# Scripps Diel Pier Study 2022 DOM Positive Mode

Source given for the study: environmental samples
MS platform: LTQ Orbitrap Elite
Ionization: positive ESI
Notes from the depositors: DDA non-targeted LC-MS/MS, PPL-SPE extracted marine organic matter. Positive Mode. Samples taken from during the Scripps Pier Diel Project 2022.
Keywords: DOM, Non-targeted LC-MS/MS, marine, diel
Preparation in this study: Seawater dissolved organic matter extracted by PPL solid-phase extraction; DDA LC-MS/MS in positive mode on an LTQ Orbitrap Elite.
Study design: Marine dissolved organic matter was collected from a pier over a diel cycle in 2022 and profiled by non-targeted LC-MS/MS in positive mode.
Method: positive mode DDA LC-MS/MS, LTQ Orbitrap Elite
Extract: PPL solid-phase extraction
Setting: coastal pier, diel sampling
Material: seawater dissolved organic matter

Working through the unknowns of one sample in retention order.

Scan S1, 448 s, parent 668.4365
668.435: 100 C36H62NO10+ precursor, 155.106: 40 C9H15O2+, 651.428: 34, 298.200: 29 C16H28NO4+, 650.423: 29 C36H60NO9+, 279.158: 16 C16H23O4+, 161.096: 16 C11H13O+, 88.039: 14 C3H6NO2+, 261.148: 12 C16H21O3+, 215.127: 12 C11H19O4+, 211.132: 12 C12H19O3+, 354.262: 11 C20H36NO4+, 299.204: 10, 633.417: 10, 280.190: 10 C16H26NO3+, 394.293: 8 C23H40NO4+, 607.438: 8, 156.109: 7, 179.106: 6 C11H15O2+, 121.101: 6 C9H13+, 632.419: 6, 137.095: 6 C9H13O+
Call: Ion formula probably C36H62NO10+. A better scan would help confirm this. (p = 0.78)

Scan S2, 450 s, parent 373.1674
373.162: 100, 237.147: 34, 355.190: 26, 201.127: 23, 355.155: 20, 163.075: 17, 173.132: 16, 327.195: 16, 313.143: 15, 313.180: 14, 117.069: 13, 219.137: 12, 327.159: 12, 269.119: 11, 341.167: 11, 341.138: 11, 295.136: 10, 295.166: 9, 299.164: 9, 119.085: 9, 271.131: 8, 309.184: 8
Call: Precursor loses H2O to 355.155. Small ions: 173.132 C13H17+, 119.085 C9H11+, 117.069 C9H9+. No formula scored well. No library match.

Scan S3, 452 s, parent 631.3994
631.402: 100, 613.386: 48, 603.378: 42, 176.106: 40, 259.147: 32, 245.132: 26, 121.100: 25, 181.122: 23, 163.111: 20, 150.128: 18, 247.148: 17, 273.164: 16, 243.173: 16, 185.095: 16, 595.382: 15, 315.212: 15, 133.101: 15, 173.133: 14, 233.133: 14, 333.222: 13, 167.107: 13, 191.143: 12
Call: Precursor loses H2O to 613.386. Small ions: 163.111 C11H15O+, 133.101 C10H13+, 121.100 C9H13+. No formula scored well. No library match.

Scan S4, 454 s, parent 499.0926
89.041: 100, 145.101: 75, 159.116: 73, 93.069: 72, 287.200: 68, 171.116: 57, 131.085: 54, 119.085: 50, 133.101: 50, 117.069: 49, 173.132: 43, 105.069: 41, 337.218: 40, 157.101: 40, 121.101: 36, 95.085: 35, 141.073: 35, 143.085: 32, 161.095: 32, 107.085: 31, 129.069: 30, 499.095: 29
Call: Small ions: 173.132 C13H17+, 171.116 C13H15+, 159.116 C12H15+, 157.101 C12H13+, 145.101 C11H13+, 143.085 C11H11+, 133.101 C10H13+, 131.085 C10H11+, 129.069 C10H9+, 121.101 C9H13+, 119.085 C9H11+, 117.069 C9H9+, 107.085 C8H11+, 105.069 C8H9+, 95.085 C7H11+, 93.069 C7H9+. No formula scored well. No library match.

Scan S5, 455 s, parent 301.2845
240.231: 100 C15H30NO+, 283.168: 8, 301.283: 7 C17H37N2O2+ precursor, 241.121: 3, 255.137: 2, 255.173: 2, 283.132: 2, 241.157: 2, 237.163: 1, 265.159: 1, 227.105: 1, 213.127: 1, 227.143: 1, 197.131: 1
Call: Likely formula C17H36N2O2 ([M+H]+, ion C17H37N2O2+). (p = 0.86).
Candidates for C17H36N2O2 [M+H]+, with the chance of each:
lauramidopropyl dimethylamine oxide, CCCCCCCCCCCC(=O)NCCC[N+](C)(C)[O-], p=0.49
something else, p=0.51

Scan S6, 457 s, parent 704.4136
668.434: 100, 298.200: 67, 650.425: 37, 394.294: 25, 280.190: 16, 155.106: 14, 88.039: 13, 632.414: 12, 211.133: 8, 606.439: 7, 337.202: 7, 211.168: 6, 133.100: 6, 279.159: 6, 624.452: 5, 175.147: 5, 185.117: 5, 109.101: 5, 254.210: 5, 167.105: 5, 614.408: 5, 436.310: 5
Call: Precursor loses HCl to 668.434. Small ions: 155.106 C9H15O2+, 133.100 C10H13+, 109.101 C8H13+, 88.039 C3H6NO2+. No formula scored well. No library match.

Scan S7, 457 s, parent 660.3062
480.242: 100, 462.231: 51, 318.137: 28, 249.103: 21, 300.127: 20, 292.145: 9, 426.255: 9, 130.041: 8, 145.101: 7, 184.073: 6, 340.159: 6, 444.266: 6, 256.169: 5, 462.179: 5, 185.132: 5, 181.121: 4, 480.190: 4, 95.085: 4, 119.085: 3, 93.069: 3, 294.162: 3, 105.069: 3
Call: Precursor loses C6H12O6 to 480.242. Small ions: 145.101 C11H13+. No formula scored well. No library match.

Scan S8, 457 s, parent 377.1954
345.168: 100 C20H25O5+, 377.196: 77 C21H29O6+ precursor, 140.037: 55, 303.158: 49 C18H23O4+, 359.187: 17, 317.176: 14, 299.165: 13, 341.176: 10, 285.147: 10 C18H21O3+, 345.133: 10, 299.129: 9, 331.193: 9, 317.140: 9, 359.224: 8, 257.116: 7 C16H17O3+, 285.111: 7, 327.161: 7, 287.126: 7 C17H19O4+, 313.145: 7, 271.131: 7 C17H19O3+, 281.153: 7 C19H21O2+, 243.137: 6 C16H19O2+
Call: Likely formula C21H28O6 ([M+H]+, ion C21H29O6+). A better scan would help confirm this. (p = 0.83)

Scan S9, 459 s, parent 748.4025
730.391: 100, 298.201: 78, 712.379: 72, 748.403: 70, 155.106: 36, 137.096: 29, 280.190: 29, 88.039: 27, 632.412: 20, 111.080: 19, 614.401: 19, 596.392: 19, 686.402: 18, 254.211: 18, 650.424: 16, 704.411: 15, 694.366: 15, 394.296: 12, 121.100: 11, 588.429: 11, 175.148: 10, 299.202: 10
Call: Precursor loses H2O to 730.391, 2 H2O to 712.379, CO2 to 704.411, H3PO4 to 650.424. Small ions: 155.106 C9H15O2+, 137.096 C9H13O+, 121.100 C9H13+, 111.080 C7H11O+, 88.039 C3H6NO2+. No formula scored well. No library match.

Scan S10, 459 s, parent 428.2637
165.090: 100 C10H13O2+, 197.116: 80 C11H17O3+, 157.086: 25 C8H13O3+, 329.301: 25, 254.173: 18 C14H24NO3+, 221.117: 18 C13H17O3+, 330.306: 15, 83.049: 14 C5H7O+, 317.211: 14 C20H29O3+, 109.064: 14 C7H9O+, 179.142: 14 C12H19O+, 285.184: 13 C19H25O2+, 95.085: 13 C7H11+, 125.059: 12 C7H9O2+, 410.234: 12, 143.070: 12 C7H11O3+, 207.100: 11 C12H15O3+, 139.111: 11 C9H15O+, 107.085: 11 C8H11+, 123.080: 11 C8H11O+, 99.043: 11 C5H7O2+, 121.100: 11 C9H13+
Call: Likely formula C22H37NO7 ([M+H]+, ion C22H38NO7+). (p = 0.85)

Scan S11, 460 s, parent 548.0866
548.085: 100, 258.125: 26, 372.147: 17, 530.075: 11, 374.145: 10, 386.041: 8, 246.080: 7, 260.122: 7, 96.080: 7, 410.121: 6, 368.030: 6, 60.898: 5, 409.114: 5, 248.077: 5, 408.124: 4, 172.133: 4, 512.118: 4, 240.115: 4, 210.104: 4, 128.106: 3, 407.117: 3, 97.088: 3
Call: Precursor loses H2O to 530.075. Small ions: 172.133 C9H18NO2+, 128.106 C7H14NO+, 96.080 C6H10N+. No formula scored well. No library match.

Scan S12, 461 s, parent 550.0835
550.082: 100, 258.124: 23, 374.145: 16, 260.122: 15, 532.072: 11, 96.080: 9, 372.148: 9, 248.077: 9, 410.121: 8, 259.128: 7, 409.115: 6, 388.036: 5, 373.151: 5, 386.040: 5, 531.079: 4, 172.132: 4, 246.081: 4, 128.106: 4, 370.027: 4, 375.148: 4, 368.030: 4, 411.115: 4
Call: Precursor loses H2O to 532.072. Small ions: 172.132 C9H18NO2+, 128.106 C7H14NO+, 96.080 C6H10N+. No formula scored well. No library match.

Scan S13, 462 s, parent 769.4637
769.461: 100 C46H66NaO8+ precursor, 709.439: 42 C44H62NaO6+, 710.443: 28, 691.428: 11 C44H60NaO5+, 751.450: 5 C46H64NaO7+, 692.435: 4 C44H61NaO5+•, 673.414: 2, 752.463: 2, 78.937: 2, 655.413: 2, 727.456: 1, 674.423: 1, 96.025: 1, 249.211: 1, 728.454: 1, 698.871: 1, 78.021: 1, 711.554: 1, 739.436: 1, 101.122: 1, 384.433: 1, 386.467: 1
Call: Ion formula probably C46H66NaO8+. A better scan would help confirm this. (p = 0.78)

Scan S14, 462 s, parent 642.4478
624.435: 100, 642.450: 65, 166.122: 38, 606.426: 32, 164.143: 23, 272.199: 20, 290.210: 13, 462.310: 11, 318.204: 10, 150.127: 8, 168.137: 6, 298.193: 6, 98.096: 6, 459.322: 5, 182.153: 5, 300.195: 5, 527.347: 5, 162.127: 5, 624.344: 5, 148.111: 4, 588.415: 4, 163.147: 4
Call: Precursor loses H2O to 624.435. Small ions: 168.137 C10H18NO+, 166.122 C10H16NO+, 164.143 C11H18N+, 150.127 C10H16N+, 98.096 C6H12N+. No formula scored well. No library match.

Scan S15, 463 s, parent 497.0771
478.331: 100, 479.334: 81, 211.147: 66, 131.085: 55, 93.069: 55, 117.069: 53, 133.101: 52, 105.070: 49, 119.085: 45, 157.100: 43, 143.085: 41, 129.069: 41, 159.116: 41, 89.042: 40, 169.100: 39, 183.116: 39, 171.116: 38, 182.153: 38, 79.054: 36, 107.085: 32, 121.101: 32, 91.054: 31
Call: Small ions: 171.116 C13H15+, 169.100 C13H13+, 159.116 C12H15+, 157.100 C12H13+, 143.085 C11H11+, 133.101 C10H13+, 131.085 C10H11+, 121.101 C9H13+, 119.085 C9H11+, 117.069 C9H9+, 107.085 C8H11+, 105.070 C8H9+, 93.069 C7H9+, 91.054 C7H7+, 79.054 C6H7+. Commonly read as 91.054 (benzyl or tropylium), though other structures fit. No formula scored well. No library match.
